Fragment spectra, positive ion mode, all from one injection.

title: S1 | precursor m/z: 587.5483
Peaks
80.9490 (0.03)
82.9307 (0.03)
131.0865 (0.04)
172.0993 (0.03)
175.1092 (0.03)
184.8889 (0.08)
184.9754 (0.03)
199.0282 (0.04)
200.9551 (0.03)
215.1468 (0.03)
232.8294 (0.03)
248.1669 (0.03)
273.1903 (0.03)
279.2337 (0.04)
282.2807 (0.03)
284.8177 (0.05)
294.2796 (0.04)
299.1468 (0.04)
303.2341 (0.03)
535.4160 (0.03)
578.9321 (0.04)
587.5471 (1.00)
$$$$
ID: Ion formula probably C36H72N2NaO2+. This ion alone may not settle the call. RT 8.8 min.

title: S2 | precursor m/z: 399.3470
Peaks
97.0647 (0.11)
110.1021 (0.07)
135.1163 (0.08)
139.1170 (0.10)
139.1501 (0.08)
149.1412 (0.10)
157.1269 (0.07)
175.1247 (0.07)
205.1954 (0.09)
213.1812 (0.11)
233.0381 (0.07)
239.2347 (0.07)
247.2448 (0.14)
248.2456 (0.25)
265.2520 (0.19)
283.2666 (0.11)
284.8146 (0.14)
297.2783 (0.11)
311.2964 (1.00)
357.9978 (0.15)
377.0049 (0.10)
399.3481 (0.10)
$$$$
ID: Ion formula probably C24H47O4+. Estimated probability 0.54. RT 8.6 min.
Fragment ions: 399.3481 = C24H47O4+ precursor | 311.2964 = C20H39O2+ (C4H8O2 lost) | 297.2783 = C19H37O2+ | 265.2520 = C18H33O+ | 205.1954 = C15H25+ | 135.1163 = C10H15+ | 97.0647 = C6H9O+

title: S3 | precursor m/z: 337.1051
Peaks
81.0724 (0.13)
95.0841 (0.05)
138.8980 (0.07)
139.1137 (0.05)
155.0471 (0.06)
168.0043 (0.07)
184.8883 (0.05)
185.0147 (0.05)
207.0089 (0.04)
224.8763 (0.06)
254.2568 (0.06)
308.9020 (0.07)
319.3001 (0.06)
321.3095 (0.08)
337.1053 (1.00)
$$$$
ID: Ion formula probably C18H18NaO5+. This scan alone may not settle the call. RT 8.5 min.

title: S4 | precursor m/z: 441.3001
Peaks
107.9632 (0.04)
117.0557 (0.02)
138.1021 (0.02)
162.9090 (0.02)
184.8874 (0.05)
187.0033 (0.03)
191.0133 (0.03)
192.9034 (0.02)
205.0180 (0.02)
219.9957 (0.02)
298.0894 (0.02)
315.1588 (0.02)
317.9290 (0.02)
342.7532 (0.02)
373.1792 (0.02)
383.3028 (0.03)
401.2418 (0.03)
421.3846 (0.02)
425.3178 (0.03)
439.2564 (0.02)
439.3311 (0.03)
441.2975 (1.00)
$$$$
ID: Composition C26H42NaO4+; not identified further. This ion alone may not settle the call. RT 8.6 min.

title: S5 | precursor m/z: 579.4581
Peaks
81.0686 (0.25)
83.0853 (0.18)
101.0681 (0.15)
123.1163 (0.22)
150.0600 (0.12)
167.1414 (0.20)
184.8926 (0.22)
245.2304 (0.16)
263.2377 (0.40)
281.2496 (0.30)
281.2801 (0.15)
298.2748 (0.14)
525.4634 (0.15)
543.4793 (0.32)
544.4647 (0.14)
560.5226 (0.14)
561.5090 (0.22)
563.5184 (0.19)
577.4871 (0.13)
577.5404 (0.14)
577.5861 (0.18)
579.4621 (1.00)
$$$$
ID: Ion formula probably C33H64NaO6+. This ion alone may not settle the call. RT 8.8 min.

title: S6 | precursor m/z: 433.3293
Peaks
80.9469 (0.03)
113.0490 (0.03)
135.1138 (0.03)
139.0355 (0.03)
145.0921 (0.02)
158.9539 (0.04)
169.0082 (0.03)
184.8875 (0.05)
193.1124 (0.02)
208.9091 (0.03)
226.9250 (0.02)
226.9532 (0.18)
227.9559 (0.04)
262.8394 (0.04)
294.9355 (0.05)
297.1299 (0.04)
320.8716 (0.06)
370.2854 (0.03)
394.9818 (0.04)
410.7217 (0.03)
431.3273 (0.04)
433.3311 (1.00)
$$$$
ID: Ion formula probably C27H45O4+. This scan alone may not settle the call. RT 8.5 min.

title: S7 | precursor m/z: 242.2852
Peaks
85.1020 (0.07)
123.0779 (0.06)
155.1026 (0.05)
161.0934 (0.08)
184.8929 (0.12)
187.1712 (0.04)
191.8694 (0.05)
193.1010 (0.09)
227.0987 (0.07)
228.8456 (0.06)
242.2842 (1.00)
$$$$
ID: Composition C16H36N+; not identified further. RT 8.4 min.

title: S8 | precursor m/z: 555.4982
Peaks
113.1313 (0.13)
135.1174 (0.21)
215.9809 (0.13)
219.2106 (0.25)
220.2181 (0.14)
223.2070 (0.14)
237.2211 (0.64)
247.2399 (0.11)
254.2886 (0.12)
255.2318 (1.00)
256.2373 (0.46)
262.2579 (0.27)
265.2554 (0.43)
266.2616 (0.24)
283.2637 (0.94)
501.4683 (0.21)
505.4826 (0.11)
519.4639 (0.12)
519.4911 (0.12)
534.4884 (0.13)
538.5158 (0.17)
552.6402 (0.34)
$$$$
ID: Ion formula probably C34H67O5+. Estimated probability 0.88. RT 8.9 min.
Structure candidates for C34H66O5 [M+H]+, most likely first: 11-(11-hydroxyhexadecanoyloxy)octadecanoic acid, CCCCCCCC(CCCCCCCCCC(=O)O)OC(=O)CCCCCCCCCC(O)CCCCC: 40% | 16-(18-hydroxyoctadecanoyloxy)hexadecanoic acid, O=C(O)CCCCCCCCCCCCCCCOC(=O)CCCCCCCCCCCCCCCCCO: 5% | 16-hexadecanoyloxy-17-methoxyheptadecanoic acid, CCCCCCCCCCCCCCCC(=O)OC(CCCCCCCCCCCCCCC(=O)O)COC: 3% | none of these: 52%
Fragment ions: 501.4683 = C34H61O2+ (3 H2O lost) | 283.2637 = C18H35O2+ | 255.2318 = C16H31O2+ | 247.2399 = C18H31+ | 237.2211 = C16H29O+ | 223.2070 = C15H27O+ | 219.2106 = C16H27+ | 135.1174 = C10H15+ | 113.1313 = C8H17+

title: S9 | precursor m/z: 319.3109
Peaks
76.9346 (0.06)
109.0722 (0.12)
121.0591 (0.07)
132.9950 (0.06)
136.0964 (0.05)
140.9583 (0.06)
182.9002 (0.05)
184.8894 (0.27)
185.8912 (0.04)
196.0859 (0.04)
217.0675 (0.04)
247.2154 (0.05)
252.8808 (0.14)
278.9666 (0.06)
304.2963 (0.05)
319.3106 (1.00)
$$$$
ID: Ion formula probably C21H39N2+. This scan alone may not settle the call. RT 8.9 min.

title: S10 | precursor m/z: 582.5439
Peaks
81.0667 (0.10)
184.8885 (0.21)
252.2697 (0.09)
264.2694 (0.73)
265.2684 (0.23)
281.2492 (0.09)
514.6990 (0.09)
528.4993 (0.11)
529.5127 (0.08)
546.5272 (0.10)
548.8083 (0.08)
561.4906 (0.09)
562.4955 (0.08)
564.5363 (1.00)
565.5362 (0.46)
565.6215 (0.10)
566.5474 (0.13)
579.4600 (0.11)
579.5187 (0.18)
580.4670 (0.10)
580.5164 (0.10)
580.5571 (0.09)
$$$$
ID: Tentatively the lipid Cer 36:1;O3 (C36H71NO4, [M+H]+). Estimated probability 0.66. RT 8.7 min.
Fragment ions: 564.5363 = C36H70NO3+ (H2O lost) | 546.5272 = C36H68NO2+ (2 H2O lost) | 528.4993 = C32H66NO4+ (C4H6 lost) | 281.2492 = C18H33O2+ | 264.2694 = C18H34N+ | 252.2697 = C17H34N+

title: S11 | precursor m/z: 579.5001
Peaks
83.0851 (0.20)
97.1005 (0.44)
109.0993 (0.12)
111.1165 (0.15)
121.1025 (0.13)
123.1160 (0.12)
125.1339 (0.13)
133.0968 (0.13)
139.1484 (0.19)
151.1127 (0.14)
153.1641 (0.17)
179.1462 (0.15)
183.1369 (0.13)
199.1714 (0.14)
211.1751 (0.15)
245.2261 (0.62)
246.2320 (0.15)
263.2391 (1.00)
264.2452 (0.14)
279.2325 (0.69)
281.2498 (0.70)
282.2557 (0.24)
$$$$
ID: Ion C36H67O5+, likely [M+H]+ of C36H66O5; structure open. RT 8.8 min.

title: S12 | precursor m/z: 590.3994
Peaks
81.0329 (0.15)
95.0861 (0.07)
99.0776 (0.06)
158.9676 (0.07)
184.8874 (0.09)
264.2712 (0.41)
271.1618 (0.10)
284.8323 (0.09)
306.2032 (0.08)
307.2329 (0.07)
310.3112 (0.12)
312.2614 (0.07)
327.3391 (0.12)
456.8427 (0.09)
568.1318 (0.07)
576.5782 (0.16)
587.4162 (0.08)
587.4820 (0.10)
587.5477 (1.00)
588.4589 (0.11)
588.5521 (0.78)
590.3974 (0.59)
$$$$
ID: Small ions: 95.0861 C7H11+. RT 8.8 min.

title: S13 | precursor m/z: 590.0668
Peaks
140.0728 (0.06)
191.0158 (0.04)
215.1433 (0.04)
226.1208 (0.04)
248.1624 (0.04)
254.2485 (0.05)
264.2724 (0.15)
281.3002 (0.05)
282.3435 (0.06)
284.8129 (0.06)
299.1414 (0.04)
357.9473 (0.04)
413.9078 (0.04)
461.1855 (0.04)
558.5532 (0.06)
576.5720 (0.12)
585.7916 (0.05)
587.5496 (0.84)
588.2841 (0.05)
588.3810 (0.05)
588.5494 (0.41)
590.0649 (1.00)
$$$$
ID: Reads as inorganic or metal-containing ion. This scan alone may not settle the call. Estimated probability 0.78. RT 8.8 min.

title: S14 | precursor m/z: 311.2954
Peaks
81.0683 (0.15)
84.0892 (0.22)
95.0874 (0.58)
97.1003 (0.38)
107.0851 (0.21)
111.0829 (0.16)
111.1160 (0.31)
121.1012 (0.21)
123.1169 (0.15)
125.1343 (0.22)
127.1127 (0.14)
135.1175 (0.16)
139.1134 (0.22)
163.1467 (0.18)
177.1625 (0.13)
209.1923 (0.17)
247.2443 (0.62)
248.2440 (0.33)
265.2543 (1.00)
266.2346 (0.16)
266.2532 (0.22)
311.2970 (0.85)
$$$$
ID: Losses from the precursor: C2H7N to 266.2346. Small ions: 127.1127 C8H15O+, 123.1169 C9H15+, 111.1160 C8H15+, 107.0851 C8H11+, 97.1003 C7H13+. RT 8.7 min.

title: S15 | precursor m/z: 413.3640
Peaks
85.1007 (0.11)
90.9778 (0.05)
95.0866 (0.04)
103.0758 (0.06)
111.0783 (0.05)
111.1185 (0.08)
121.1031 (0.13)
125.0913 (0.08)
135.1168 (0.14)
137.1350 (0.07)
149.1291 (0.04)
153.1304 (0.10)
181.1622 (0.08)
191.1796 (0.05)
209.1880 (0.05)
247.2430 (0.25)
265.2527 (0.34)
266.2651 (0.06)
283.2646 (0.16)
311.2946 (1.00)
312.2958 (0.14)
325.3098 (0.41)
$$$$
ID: Ion formula probably C25H49O4+. Class: Fatty Acyls. Estimated probability 0.80. RT 8.9 min.
Fragment ions: 325.3098 = C21H41O2+ (C4H8O2 lost) | 311.2946 = C20H39O2+ | 283.2646 = C18H35O2+ | 265.2527 = C18H33O+ | 191.1796 = C14H23+ | 135.1168 = C10H15+ | 103.0758 = C5H11O2+ | 95.0866 = C7H11+ | 85.1007 = C6H13+

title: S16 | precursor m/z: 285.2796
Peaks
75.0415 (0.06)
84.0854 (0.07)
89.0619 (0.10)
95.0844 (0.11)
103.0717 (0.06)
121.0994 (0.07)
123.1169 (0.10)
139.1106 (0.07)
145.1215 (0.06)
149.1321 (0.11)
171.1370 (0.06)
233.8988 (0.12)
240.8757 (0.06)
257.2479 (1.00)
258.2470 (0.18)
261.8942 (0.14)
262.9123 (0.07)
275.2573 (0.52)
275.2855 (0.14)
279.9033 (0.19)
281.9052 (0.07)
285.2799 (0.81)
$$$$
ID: [M+H]+ of C18H36O2; a weak lead is ethyl hexadecanoate, CCCCCCCCCCCCCCCC(=O)OCC or something close to it. RT 8.6 min.

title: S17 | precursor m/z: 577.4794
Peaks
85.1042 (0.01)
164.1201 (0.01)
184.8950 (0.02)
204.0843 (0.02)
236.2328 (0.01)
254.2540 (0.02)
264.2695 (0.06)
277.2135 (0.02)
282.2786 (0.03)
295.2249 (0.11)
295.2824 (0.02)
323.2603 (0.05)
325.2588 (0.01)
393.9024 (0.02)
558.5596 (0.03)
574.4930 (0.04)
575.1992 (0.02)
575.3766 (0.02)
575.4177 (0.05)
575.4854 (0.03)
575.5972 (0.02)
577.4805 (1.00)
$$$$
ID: Ion formula probably C34H66NaO5+. This scan alone may not settle the call. RT 8.9 min.

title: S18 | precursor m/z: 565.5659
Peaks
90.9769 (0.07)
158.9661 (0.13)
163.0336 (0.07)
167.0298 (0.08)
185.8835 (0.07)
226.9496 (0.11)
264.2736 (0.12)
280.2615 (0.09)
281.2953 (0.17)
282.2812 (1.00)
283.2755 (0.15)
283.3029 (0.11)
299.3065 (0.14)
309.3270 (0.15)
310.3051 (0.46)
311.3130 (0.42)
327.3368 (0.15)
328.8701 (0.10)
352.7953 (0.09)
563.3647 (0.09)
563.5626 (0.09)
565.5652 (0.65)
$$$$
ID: Composition C36H73N2O2+; not identified further. This scan alone may not settle the call. RT 8.8 min.

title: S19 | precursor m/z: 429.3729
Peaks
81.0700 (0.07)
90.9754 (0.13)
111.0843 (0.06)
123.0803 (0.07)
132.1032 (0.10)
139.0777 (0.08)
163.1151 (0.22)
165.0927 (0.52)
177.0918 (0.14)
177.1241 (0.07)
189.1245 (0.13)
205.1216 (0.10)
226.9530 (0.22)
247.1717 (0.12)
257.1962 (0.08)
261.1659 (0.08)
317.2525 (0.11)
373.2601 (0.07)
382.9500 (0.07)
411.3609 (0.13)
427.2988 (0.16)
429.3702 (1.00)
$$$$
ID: Ion formula probably C29H49O2+. Much of the strong signal is not assigned to this ion. RT 8.9 min.

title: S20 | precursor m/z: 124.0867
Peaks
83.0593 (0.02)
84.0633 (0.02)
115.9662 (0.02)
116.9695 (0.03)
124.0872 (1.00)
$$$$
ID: Ion formula probably C6H10N3+. RT 8.4 min.

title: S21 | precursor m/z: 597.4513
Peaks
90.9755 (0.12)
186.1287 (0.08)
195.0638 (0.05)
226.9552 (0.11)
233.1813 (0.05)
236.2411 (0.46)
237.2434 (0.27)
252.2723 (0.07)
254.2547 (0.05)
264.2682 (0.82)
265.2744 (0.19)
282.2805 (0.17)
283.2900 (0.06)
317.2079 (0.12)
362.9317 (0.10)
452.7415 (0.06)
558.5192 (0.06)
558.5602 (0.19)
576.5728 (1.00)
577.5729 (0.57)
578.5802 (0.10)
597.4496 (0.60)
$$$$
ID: Ion formula probably C36H62NaO5+. This ion alone may not settle the call. Much of the strong signal is not assigned to this ion. RT 9.0 min.

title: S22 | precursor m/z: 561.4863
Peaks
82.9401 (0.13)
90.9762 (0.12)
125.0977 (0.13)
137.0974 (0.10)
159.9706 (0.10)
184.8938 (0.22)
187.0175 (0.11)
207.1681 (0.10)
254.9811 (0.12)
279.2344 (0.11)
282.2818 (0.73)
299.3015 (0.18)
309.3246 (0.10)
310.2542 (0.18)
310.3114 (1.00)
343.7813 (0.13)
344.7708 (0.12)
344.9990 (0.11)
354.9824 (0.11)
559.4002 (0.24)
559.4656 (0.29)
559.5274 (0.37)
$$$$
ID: Ion formula probably C36H65O4+. This scan alone may not settle the call. Much of the strong signal is not assigned to this ion. RT 8.8 min.

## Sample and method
Sample origin: Homo sapiens
Instrument: impact
This injection: time: day 18; extract: ethanol-water (9:1); method: C18 reverse phase, ESI positive, Maxis Impact HD; material: feces; clinical group: healthy
Dataset: Malawi Legume Study
Keywords: Stool, metabolomics
